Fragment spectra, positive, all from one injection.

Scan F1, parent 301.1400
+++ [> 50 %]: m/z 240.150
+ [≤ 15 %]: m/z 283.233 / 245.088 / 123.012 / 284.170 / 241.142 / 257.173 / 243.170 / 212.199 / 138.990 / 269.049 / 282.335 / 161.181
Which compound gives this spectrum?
Tentative composition C16H22NaO4+. Retention time: 1011 s.

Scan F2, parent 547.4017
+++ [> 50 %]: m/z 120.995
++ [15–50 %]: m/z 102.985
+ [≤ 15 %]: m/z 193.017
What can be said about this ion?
Tentative composition C30H59O6S+. Confidence 0.88. Retention time: 1011 s.
Peaks: 193.017: C6H9O5S+ | 120.995: C3H5O3S+ | 102.985: C3H3O2S+

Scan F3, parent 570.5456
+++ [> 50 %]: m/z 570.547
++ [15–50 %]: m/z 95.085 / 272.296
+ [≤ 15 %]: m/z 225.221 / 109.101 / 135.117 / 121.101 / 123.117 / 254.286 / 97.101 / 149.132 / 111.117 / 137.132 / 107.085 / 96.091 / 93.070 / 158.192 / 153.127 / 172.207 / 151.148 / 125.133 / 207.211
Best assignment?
Fragments with one fitting formula: 153.127 C10H17O+, 151.148 C11H19+, 149.132 C11H17+, 137.132 C10H17+, 135.117 C10H15+, 125.133 C9H17+, 123.117 C9H15+, 121.101 C9H13+, 111.117 C8H15+, 109.101 C8H13+, 107.085 C8H11+, 97.101 C7H13+, 95.085 C7H11+, 93.070 C7H9+. Retention time: 1017 s.

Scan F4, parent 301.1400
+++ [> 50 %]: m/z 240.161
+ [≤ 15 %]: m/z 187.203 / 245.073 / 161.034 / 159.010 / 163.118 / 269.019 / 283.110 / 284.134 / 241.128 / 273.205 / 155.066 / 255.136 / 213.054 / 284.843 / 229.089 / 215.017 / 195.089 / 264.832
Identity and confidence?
The ion is C16H22NaO4+. Another ion of the same compound would help confirm this. Retention time: 1021 s.

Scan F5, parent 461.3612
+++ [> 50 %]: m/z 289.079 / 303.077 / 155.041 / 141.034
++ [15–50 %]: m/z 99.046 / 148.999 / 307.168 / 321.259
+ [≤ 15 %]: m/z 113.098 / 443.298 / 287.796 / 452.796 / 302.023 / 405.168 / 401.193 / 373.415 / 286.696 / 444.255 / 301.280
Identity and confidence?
Tentative composition C29H49O4+. A better scan would help confirm this. Much of the strong signal is not assigned to this ion. Retention time: 1022 s.

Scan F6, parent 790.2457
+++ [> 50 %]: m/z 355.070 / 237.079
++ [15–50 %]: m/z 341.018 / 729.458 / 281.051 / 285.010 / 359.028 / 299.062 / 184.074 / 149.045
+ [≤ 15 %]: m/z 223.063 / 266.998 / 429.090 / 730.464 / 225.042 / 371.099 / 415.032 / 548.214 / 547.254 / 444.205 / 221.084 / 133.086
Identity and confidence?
Fragments with one fitting formula: 149.045 C5H9O5+, 133.086 C6H13O3+. Retention time: 1026 s.

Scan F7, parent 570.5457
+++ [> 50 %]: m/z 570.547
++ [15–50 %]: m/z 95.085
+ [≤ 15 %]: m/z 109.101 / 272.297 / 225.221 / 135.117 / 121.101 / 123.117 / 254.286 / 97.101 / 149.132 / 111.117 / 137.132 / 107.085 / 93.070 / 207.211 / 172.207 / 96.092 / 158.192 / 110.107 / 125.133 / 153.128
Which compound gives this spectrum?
Fragments with one fitting formula: 153.128 C10H17O+, 149.132 C11H17+, 137.132 C10H17+, 135.117 C10H15+, 125.133 C9H17+, 123.117 C9H15+, 121.101 C9H13+, 111.117 C8H15+, 109.101 C8H13+, 107.085 C8H11+, 97.101 C7H13+, 95.085 C7H11+, 93.070 C7H9+. Retention time: 1028 s.

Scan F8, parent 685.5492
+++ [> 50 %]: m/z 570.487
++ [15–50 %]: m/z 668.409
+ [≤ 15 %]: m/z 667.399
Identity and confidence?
Tentative composition C42H73N2O5+. Confidence 0.50. Retention time: 1030 s.
Peaks: 570.487: C37H64NO3+ loss of C5H9NO2
Structure candidates for C42H72N2O5 [M+H]+, most likely first: Tinuvin144, CCCCC(Cc1cc(C(C)(C)C)c(O)c(C(C)(C)C)c1)(C(=O)OC1CC(C)(C)N(C)C(C)(C)C1)C(=O)OC1CC(C)(C)N(C)C(C)(C)C1, p=12% | not listed, p=88%

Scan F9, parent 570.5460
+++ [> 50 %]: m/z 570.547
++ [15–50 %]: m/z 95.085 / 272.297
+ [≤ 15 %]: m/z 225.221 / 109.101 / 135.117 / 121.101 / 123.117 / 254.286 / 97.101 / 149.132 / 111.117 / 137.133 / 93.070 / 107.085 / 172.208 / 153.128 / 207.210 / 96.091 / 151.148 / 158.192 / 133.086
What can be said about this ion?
Fragments with one fitting formula: 153.128 C10H17O+, 151.148 C11H19+, 149.132 C11H17+, 137.133 C10H17+, 135.117 C10H15+, 133.086 C6H13O3+, 123.117 C9H15+, 121.101 C9H13+, 111.117 C8H15+, 109.101 C8H13+, 107.085 C8H11+, 97.101 C7H13+, 95.085 C7H11+, 93.070 C7H9+. Retention time: 1037 s.

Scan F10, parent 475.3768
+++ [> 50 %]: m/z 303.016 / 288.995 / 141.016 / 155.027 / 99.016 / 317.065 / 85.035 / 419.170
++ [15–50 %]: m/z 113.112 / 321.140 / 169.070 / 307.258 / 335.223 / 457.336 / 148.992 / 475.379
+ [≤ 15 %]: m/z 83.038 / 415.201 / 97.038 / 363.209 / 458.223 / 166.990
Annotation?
Tentative composition C30H51O4+. A better scan would help confirm this. Much of the strong signal is not assigned to this ion. Retention time: 1039 s.

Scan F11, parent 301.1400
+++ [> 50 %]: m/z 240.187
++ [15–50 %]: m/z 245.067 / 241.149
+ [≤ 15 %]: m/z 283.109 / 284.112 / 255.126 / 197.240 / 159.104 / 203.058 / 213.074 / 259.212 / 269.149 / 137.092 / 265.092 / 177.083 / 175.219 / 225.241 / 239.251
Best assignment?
Tentative composition C16H22NaO4+. A better scan would help confirm this. Retention time: 1047 s.

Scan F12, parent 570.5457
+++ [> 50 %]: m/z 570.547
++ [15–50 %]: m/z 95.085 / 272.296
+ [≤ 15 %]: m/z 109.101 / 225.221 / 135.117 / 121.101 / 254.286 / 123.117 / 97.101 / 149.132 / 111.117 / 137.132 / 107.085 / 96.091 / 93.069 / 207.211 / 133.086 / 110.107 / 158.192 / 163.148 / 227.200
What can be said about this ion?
Fragments with one fitting formula: 163.148 C12H19+, 149.132 C11H17+, 137.132 C10H17+, 135.117 C10H15+, 133.086 C6H13O3+, 123.117 C9H15+, 121.101 C9H13+, 111.117 C8H15+, 109.101 C8H13+, 107.085 C8H11+, 97.101 C7H13+, 95.085 C7H11+, 93.069 C7H9+. Retention time: 1048 s.

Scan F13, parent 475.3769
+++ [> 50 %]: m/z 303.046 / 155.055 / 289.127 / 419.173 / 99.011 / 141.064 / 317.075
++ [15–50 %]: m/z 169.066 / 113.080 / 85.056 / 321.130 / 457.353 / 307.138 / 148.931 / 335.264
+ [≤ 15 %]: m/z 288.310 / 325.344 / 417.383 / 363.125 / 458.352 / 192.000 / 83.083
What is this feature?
Tentative composition C30H51O4+. A better scan would help confirm this. Much of the strong signal is not assigned to this ion. Retention time: 1051 s.

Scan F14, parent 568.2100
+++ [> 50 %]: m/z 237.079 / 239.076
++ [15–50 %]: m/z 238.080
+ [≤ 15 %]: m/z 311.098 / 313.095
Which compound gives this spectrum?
Tentative formulas, best first: C29H34N3O7S+ 0.14. Retention time: 1057 s.

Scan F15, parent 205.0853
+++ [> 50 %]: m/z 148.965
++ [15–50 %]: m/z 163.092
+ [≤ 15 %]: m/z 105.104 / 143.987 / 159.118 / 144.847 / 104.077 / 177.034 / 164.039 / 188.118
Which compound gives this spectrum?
Tentative composition C12H13O3+. A better scan would help confirm this. Much of the strong signal is not assigned to this ion. Retention time: 1066 s.

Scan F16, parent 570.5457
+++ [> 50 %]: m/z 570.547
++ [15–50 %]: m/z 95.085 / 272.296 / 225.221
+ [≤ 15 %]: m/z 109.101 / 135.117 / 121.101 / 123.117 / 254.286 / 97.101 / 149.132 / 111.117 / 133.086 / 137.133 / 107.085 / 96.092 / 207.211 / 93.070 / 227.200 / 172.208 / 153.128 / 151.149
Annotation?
Fragments with one fitting formula: 153.128 C10H17O+, 149.132 C11H17+, 137.133 C10H17+, 135.117 C10H15+, 133.086 C6H13O3+, 123.117 C9H15+, 121.101 C9H13+, 111.117 C8H15+, 109.101 C8H13+, 107.085 C8H11+, 97.101 C7H13+, 95.085 C7H11+, 93.070 C7H9+. Often a marker: 133.086 (polyethylene glycol unit); isomers are possible. Retention time: 1069 s.

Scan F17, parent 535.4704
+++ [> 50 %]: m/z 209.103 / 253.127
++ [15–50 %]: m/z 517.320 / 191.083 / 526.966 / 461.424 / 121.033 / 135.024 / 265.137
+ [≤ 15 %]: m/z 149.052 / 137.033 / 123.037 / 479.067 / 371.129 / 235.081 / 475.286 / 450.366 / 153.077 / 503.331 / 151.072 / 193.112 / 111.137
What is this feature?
The ion is C34H63O4+. A better scan would help confirm this. Much of the strong signal is not assigned to this ion. Retention time: 1087 s.

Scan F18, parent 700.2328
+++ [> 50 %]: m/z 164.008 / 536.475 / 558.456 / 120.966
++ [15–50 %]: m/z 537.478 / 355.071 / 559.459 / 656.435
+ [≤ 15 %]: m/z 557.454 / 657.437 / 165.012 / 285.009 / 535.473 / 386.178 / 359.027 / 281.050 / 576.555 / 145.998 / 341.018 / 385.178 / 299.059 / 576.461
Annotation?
Likely siloxane background ion. A better scan would help confirm this. Confidence 0.93. Retention time: 1090 s.

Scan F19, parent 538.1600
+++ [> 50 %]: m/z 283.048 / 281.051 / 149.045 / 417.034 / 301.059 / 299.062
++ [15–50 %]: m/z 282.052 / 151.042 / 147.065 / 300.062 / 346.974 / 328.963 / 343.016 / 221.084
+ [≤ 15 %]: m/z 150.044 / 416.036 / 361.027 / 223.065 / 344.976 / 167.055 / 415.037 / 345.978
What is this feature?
Fragments with one fitting formula: 149.045 C5H9O5+, 147.065 C6H11O4+. Retention time: 1112 s.

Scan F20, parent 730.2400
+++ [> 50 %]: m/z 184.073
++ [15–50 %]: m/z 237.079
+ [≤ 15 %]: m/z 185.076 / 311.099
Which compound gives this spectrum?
Tentative formulas, best first: C38H40N3O10S+ 0.10. Retention time: 1116 s.

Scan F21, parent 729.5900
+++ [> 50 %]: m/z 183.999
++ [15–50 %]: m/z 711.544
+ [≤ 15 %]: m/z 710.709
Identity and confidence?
The ion is C41H82N2O6P+. A better scan would help confirm this. Retention time: 1126 s.

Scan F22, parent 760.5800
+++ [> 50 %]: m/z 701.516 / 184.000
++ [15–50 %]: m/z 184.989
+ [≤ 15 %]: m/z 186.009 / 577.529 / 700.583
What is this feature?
Tentative composition C42H83NO8P+. A better scan would help confirm this. Retention time: 1137 s.

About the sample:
Organism: Homo sapiens
Instrument: LTQ Velos ETD
Sample metadata: clinical group: undiagnosed disease patient or relative; material: cerebrospinal fluid; method: LC-MS/MS lipidomics, positive mode
Title: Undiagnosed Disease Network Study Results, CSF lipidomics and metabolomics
